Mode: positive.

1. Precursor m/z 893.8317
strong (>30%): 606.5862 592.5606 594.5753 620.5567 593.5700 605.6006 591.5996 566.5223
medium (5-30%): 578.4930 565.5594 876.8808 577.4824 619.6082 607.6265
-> Ion formula probably C55H109N2O6+. Another ion of the same compound would help confirm this. Retention 28.8 min.

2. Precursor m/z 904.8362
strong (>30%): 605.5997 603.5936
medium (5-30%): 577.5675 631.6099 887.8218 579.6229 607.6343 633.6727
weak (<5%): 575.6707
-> Composition C57H110NO6+; not identified further. This scan alone may not settle the call. Retention 28.8 min.

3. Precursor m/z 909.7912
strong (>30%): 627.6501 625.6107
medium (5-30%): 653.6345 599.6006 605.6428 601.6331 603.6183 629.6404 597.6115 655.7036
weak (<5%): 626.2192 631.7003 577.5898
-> Composition C57H106NaO6+; not identified further. This scan alone may not settle the call. Retention 28.8 min.

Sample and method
Organism: Homo sapiens
Mass spectrometer: LTQ Orbitrap Velos
Time: 48 h
Strain: HEK293T
Material: cells
Treatment: viral protein orf7b plasmid
Study: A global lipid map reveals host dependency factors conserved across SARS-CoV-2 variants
